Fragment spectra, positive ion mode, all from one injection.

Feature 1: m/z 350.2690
58.066:116[C3H8N+] 81.070:35[C6H9+] 85.065:111[C5H9O+] 91.054:539[C7H7+] 95.080:29 157.134:30 219.045:39 220.053:52 240.196:29[C14H26NO2+] 258.205:121 350.270:999[C21H36NO3+ (precursor)]
Annotation: C21H36NO3+; most likely C21H36NO3 as [M]+. No structure assigned. Retention time: 2.9 min.
Structure candidates for C21H36NO3 [M]+, most likely first: C[N+](C)(CCCCCCCCCCC(O)C(=O)O)Cc1ccccc1 (in silico): 22%; other: 78%

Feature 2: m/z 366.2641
58.066:151[C3H8N+] 91.054:465[C7H7+] 256.192:42 274.201:169[C14H28NO4+] 366.265:999[C21H36NO4+ (precursor)]
Annotation: Ion formula probably C21H36NO4+. Retention time: 2.7 min.

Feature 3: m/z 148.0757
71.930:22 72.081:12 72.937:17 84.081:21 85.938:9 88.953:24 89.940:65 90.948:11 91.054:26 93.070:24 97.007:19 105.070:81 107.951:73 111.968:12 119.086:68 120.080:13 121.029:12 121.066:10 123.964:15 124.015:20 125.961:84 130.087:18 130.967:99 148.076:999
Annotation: Ion formula probably C9H10NO+. Retention time: 2.8 min.

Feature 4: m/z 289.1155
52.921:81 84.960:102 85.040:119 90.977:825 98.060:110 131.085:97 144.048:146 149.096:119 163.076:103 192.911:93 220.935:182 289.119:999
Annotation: Fragments with one fitting formula: 149.096 C10H13O+, 131.085 C10H11+, 98.060 C5H8NO+, 85.040 C3H5N2O+. Formula: undetermined. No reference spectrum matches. Retention time: 2.9 min.

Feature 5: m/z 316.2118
84.081:252[C5H10N+] 101.060:81[C5H9O2+] 112.076:284[C6H10NO+] 130.086:999[C6H12NO2+] 158.117:126[C8H16NO2+] 298.165:87 316.213:254[C16H30NO5+ (precursor)]
Annotation: C16H30NO5+; most likely C16H29NO5 as [M+H]+. No structure assigned. Retention time: 2.8 min.

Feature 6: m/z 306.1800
55.055:36[C4H7+] 68.971:47 71.049:39[C4H7O+] 79.054:58[C6H7+] 83.086:41[C6H11+] 91.054:51[C7H7+] 99.044:69[C5H7O2+] 123.081:45[C8H11O+] 131.089:77 138.091:105[C8H12NO+] 149.071:60[C8H9N2O+] 167.069:47[C7H9N3O2+•] 167.082:217[C8H11N2O2+] 180.102:73[C10H14NO2+] 203.142:49[C12H17N3+•] 221.154:63[C14H21O2+] 232.119:64 245.115:76 261.123:62[C14H17N2O3+] 289.104:83 289.154:375 306.181:999[C16H24N3O3+ (precursor)]
Annotation: Ion formula probably C16H24N3O3+. A better scan would help confirm this. Retention time: 2.9 min.

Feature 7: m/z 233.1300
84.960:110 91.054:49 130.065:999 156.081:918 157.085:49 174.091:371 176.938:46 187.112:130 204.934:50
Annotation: Fragments with one fitting formula: 156.081 C11H10N+, 130.065 C9H8N+. Commonly read as 130.065 (indole methylene), though other structures fit. Formula: undetermined. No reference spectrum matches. Retention time: 2.8 min.

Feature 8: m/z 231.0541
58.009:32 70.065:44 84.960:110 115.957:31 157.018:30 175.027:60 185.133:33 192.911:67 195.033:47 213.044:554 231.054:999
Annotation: Likely metal adduct ion. Retention time: 2.7 min.

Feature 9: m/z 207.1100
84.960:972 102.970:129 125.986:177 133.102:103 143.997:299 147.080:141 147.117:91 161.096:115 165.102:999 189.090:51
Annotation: Fragments with one fitting formula: 165.102 C9H13N2O+, 147.117 C11H15+, 133.102 C10H13+. Formula: undetermined. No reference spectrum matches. Retention time: 2.9 min.

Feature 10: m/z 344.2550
72.081:644[C4H10N+] 86.097:999[C5H12N+] 132.102:49[C6H14NO2+] 185.165:680[C10H21N2O+] 213.160:261[C11H21N2O2+] 245.186:59[C12H25N2O3+]
Annotation: Tentatively Val-Leu-Ile, CCC(C)C(NC(=O)C(CC(C)C)NC(=O)C(N)C(C)C)C(=O)O or a related isomer (C17H33N3O4, [M+H]+). Retention time: 2.9 min.
Structure candidates for C17H33N3O4 [M+H]+, most likely first: Val-Ile-Ile, CCC(C)C(NC(=O)C(NC(=O)C(N)C(C)C)C(C)CC)C(=O)O: 6%; Val-Ile-Leu, CCC(C)C(NC(=O)C(N)C(C)C)C(=O)NC(CC(C)C)C(=O)O: 4%; Val-Leu-Ile, CCC(C)C(NC(=O)C(CC(C)C)NC(=O)C(N)C(C)C)C(=O)O: 3%; other: 87%

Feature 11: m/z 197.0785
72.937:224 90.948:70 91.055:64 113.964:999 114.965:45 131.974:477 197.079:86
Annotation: Likely inorganic or metal-containing ion. Retention time: 2.7 min.

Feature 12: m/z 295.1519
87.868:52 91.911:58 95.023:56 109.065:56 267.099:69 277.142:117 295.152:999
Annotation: Ion formula probably C14H24NaO5+. A better scan would help confirm this. Retention time: 2.8 min.

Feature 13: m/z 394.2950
53.068:50 55.952:57 62.950:50 70.065:60[C4H8N+] 86.096:81[C5H12N+] 91.054:428[C7H7+] 95.086:63[C7H11+] 106.915:58 155.982:62 213.164:361[C16H21+] 231.175:804[C16H23O+] 302.231:98 313.148:151 331.159:93 394.296:999[C23H40NO4+ (precursor)]
Annotation: Ion formula probably C23H40NO4+. Retention time: 2.9 min.

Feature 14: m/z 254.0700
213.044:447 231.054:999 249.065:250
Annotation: Likely metal adduct ion. Retention time: 2.7 min.

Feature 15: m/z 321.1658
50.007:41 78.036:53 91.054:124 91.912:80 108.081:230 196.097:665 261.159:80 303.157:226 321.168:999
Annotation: Neutral losses: H2O to 303.157. Fragments with one fitting formula: 108.081 C7H10N+, 91.054 C7H7+. Commonly read as 91.054 (benzyl or tropylium), though other structures fit. Formula: undetermined. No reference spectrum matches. Retention time: 2.9 min.

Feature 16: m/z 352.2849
58.066:67[C3H8N+] 60.036:29 91.054:283[C7H7+] 95.086:44[C7H11+] 102.959:36 152.043:37 174.068:33 262.109:54 285.752:38 352.285:999[C21H38NO3+ (precursor)]
Annotation: Ion formula probably C21H38NO3+. Retention time: 2.8 min.
Structure candidates for C21H38NO3 [M]+, most likely first: C[N+](C)(CCCCCCCCC(CO)(CO)CO)Cc1ccccc1 (in silico): 12%; C[N+](C)(CCCCCCCCCC(O)C(O)CO)Cc1ccccc1 (in silico): 3%; other: 85%

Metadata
Source: Rattus norvegicus
Mass spectrometer: Q Exactive
Preparation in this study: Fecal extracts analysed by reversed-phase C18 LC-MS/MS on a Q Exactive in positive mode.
Treatment: prebiotic diet
Material: feces
Setting: chronic disruption of rhythms
Data set: ONR Primary - Rat - fecal
Tags: ONR, Stool, metabolomics, sleep, GNPS
